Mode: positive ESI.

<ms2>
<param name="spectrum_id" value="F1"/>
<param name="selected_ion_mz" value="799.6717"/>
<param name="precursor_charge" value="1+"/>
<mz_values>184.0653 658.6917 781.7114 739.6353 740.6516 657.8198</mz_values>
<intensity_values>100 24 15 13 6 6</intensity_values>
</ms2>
Likely formula C46H91N2O6P ([M+H]+, ion C46H92N2O6P+). A better scan would help confirm this. Estimated probability 0.85. Observed at 1369 s.

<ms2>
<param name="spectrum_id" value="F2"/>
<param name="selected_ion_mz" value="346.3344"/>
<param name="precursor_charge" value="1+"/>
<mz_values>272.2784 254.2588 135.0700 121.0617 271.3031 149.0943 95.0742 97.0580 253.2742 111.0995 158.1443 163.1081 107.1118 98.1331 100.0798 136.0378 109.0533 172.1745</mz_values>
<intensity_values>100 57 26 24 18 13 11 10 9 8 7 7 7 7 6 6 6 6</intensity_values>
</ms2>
Losses from the precursor: C2H5NO2 to 271.3031. Observed at 1369 s.

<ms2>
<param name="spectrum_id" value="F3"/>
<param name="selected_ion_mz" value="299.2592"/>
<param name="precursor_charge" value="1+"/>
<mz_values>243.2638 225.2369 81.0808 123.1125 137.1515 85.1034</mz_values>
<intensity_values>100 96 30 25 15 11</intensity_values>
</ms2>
Composition C18H35O3+; not identified further. A better scan would help confirm this. Much of the strong signal is not assigned to this ion. Observed at 1369 s.

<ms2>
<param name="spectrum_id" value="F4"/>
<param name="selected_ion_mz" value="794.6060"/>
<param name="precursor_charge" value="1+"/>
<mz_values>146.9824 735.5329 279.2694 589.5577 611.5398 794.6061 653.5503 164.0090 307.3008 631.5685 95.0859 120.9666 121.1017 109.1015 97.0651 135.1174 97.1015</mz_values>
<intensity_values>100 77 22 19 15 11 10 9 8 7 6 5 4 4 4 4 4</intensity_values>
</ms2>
Tentatively the lipid PC O-36:2 (C44H86NO7P, [M+Na]+). Estimated probability 0.64. Observed at 1370 s.
Peak formulas, by exact mass: 95.0859 = C7H11+; 97.0651 = C6H9O+; 109.1015 = C8H13+; 121.1017 = C9H13+; 146.9824 = C2H5NaO4P+; 164.0090 = C2H8NNaO4P+; 279.2694 = C19H35O+; 307.3008 = C21H39O+; 589.5577 = C39H73O3+; 611.5398 = C39H72NaO3+ (loss of C5H14NO4P); 631.5685 = C41H75O4+ (loss of C3H11NNaO3P); 735.5329 = C41H77NaO7P+ (loss of C3H9N); 794.6061 = precursor

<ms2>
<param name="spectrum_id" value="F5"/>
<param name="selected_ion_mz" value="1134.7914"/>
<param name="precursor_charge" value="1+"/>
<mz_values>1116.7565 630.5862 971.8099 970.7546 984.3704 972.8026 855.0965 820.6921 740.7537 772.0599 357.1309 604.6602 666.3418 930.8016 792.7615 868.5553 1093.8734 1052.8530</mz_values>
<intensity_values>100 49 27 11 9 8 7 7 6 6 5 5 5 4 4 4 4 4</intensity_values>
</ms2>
Tentative composition C60H112NO18+. A better scan would help confirm this. Estimated probability 0.75. Observed at 1373 s.
Peak formulas, by exact mass: 740.7537 = C47H98NO4+; 792.7615 = C54H98NO2+; 820.6921 = C46H94NO10+; 930.8016 = C54H108NO10+; 1116.7565 = C60H108O18+•

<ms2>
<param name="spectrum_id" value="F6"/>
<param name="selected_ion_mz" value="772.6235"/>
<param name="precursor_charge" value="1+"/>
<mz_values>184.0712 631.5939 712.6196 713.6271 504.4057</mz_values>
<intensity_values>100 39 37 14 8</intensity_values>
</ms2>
Tentative composition C44H87NO7P+. Observed at 1375 s.

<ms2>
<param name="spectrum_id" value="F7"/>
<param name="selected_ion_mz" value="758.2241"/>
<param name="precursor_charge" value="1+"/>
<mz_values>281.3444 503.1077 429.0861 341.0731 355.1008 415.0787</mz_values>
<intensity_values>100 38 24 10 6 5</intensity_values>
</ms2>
Reads as siloxane background ion. A better scan would help confirm this. Estimated probability 0.93. Observed at 1376 s.

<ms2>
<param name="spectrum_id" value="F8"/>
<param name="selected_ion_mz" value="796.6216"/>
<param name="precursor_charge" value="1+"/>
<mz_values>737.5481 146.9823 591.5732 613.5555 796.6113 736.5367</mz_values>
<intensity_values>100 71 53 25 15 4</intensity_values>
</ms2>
Tentative composition C44H88NNaO7P+. Class: Glycerophospholipids. Estimated probability 0.80. Observed at 1379 s.
Peak formulas, by exact mass: 146.9823 = C2H5NaO4P+; 591.5732 = C39H75O3+; 613.5555 = C39H74NaO3+ (loss of C5H14NO4P); 737.5481 = C41H79NaO7P+ (loss of C3H9N)

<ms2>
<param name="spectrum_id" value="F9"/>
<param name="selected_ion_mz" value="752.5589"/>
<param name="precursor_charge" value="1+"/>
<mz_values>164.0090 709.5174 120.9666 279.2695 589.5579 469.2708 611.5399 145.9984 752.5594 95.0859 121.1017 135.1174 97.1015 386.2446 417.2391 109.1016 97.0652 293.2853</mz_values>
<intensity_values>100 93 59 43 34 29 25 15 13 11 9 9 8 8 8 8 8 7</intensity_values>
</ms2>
Tentative composition C41H80NNaO7P+. Class: Glycerophospholipids. A better scan would help confirm this. Estimated probability 0.88. Observed at 1382 s.
Peak formulas, by exact mass: 95.0859 = C7H11+; 97.0652 = C6H9O+; 97.1015 = C7H13+; 109.1016 = C8H13+; 121.1017 = C9H13+; 135.1174 = C10H15+; 145.9984 = C2H6NNaO3P+; 164.0090 = C2H8NNaO4P+; 279.2695 = C19H35O+; 293.2853 = C20H37O+; 386.2446 = C18H38NNaO4P+; 417.2391 = C19H39NaO6P+; 469.2708 = C23H43NaO6P+; 589.5579 = C39H73O3+ (loss of C2H7NNaO4P); 611.5399 = C39H72NaO3+ (loss of C2H8NO4P); 709.5174 = C39H75NaO7P+ (loss of C2H5N); 752.5594 = precursor

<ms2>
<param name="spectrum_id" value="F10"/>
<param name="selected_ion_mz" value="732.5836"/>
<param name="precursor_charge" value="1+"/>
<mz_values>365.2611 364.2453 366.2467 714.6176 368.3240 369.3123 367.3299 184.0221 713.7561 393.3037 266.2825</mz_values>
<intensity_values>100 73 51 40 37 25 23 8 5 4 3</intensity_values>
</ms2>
Tentative composition C41H81NO7P+. What was isolated is the M+2 isotope of that ion. Observed at 1383 s.

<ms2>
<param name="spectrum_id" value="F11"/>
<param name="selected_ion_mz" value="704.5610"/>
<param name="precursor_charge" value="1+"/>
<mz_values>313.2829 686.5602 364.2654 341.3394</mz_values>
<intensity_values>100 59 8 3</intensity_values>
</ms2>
Tentative composition C39H79NO7P+. A better scan would help confirm this. Much of the strong signal is not assigned to this ion. Observed at 1383 s.

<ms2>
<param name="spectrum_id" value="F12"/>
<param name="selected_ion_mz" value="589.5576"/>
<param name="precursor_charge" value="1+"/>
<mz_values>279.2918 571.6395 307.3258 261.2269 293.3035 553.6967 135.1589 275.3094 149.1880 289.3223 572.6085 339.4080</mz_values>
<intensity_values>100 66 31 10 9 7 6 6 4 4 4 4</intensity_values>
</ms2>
Tentative composition C39H73O3+. A better scan would help confirm this. Much of the strong signal is not assigned to this ion. Observed at 1386 s.

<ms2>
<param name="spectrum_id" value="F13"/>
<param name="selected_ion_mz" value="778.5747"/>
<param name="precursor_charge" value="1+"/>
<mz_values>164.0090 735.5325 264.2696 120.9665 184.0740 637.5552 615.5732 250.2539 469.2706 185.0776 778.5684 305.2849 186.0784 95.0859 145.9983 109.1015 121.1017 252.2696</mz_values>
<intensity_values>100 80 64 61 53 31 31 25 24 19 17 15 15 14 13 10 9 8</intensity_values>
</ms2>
Tentative composition C43H82NNaO7P+. Class: Glycerophospholipids. Estimated probability 0.70. Observed at 1388 s.
Peak formulas, by exact mass: 95.0859 = C7H11+; 109.1015 = C8H13+; 121.1017 = C9H13+; 145.9983 = C2H6NNaO3P+; 164.0090 = C2H8NNaO4P+; 250.2539 = C17H32N+; 252.2696 = C17H34N+; 264.2696 = C18H34N+; 305.2849 = C21H37O+; 469.2706 = C23H43NaO6P+; 615.5732 = C41H75O3+ (loss of C2H7NNaO4P); 637.5552 = C41H74NaO3+ (loss of C2H8NO4P); 735.5325 = C41H77NaO7P+ (loss of C2H5N); 778.5684 = precursor

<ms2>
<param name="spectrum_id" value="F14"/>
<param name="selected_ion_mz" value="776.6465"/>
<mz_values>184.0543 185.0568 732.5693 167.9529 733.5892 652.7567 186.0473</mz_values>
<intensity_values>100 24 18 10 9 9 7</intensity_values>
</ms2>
Tentative composition C44H89NO7P+. What was isolated is the M+2 isotope of that ion. Observed at 1390 s.

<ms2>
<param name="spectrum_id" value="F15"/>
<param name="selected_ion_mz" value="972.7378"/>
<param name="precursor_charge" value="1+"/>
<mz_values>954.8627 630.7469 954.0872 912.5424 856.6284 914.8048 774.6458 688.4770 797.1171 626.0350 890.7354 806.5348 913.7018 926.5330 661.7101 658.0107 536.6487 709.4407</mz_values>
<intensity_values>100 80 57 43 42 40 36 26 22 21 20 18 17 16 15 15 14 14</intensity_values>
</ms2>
Tentative composition C54H102NO13+. A better scan would help confirm this. Observed at 1391 s.

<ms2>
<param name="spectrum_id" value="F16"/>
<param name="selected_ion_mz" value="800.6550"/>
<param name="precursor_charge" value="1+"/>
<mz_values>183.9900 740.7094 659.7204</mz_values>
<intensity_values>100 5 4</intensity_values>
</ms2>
Tentative composition C46H91NO7P+. Much of the strong signal is not assigned to this ion. Observed at 1393 s.

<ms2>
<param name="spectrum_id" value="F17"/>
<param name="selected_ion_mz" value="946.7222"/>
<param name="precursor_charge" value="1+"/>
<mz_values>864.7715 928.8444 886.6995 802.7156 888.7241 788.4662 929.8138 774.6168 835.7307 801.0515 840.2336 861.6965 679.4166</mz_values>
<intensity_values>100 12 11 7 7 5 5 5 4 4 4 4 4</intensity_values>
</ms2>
Tentative composition C52H100NO13+. A better scan would help confirm this. Much of the strong signal is not assigned to this ion. Observed at 1396 s.

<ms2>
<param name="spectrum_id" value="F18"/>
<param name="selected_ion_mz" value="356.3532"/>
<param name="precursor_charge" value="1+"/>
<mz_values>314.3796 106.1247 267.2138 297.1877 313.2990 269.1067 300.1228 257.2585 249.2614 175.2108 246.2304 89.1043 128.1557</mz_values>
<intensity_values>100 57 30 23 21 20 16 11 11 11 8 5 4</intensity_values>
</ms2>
Tentative composition C22H46NO2+. Much of the strong signal is not assigned to this ion. Observed at 1398 s.

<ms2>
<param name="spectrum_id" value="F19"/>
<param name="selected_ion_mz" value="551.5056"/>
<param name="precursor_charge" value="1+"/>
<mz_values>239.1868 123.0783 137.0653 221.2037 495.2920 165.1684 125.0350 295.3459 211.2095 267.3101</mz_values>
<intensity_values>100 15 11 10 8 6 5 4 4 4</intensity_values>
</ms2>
Composition C35H67O4+; not identified further. A better scan would help confirm this. Much of the strong signal is not assigned to this ion. Observed at 1400 s.

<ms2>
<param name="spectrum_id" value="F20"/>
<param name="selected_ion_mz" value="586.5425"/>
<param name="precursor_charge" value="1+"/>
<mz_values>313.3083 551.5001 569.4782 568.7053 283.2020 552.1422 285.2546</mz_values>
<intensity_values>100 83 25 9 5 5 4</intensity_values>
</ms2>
Tentative composition C35H72NO5+. Observed at 1402 s.

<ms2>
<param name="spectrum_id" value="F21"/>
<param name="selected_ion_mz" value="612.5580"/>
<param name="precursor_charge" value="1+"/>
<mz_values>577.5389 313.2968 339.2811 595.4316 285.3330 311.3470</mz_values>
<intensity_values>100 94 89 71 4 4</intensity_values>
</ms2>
Composition C37H74NO5+; not identified further. A better scan would help confirm this. Observed at 1403 s.

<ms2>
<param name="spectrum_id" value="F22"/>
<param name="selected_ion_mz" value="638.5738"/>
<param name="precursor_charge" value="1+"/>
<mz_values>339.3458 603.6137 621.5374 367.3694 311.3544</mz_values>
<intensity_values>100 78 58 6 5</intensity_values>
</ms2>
Tentative composition C39H76NO5+. Much of the strong signal is not assigned to this ion. Observed at 1408 s.

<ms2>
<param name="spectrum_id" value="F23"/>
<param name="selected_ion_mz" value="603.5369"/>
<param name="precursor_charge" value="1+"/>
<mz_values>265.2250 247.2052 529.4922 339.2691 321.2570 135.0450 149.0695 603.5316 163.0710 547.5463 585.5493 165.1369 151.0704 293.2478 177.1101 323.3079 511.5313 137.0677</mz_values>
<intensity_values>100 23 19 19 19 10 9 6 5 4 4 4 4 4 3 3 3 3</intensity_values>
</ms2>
Composition C39H71O4+; not identified further. A better scan would help confirm this. Much of the strong signal is not assigned to this ion. Observed at 1410 s.

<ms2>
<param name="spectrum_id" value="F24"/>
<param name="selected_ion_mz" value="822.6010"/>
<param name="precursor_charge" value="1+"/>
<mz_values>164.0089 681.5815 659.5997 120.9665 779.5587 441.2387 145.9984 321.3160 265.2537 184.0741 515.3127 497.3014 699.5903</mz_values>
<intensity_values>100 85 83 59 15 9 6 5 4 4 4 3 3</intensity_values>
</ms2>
Likely formula C45H86NO8P ([M+Na]+, ion C45H86NNaO8P+). Class: Glycerophospholipids. Estimated probability 0.89. Observed at 1413 s.
Peak formulas, by exact mass: 145.9984 = C2H6NNaO3P+; 164.0089 = C2H8NNaO4P+; 265.2537 = C18H33O+; 321.3160 = C22H41O+; 441.2387 = C21H39NaO6P+; 659.5997 = C43H79O4+ (loss of C2H7NNaO4P); 681.5815 = C43H78NaO4+ (loss of C2H8NO4P); 779.5587 = C43H81NaO8P+ (loss of C2H5N)

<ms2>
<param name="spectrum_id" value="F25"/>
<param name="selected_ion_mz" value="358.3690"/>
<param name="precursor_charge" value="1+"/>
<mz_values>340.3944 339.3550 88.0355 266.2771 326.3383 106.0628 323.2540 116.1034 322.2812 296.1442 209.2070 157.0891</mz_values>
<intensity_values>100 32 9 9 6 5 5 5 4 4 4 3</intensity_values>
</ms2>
Composition C22H48NO2+; not identified further. A better scan would help confirm this. Much of the strong signal is not assigned to this ion. Observed at 1414 s.

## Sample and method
Sample origin: Homo sapiens
Mass spectrometer: LTQ Orbitrap Velos
Time: 48 h
Treatment: viral protein NSP9 plasmid
Material: cells
Strain: HEK293T
Dataset: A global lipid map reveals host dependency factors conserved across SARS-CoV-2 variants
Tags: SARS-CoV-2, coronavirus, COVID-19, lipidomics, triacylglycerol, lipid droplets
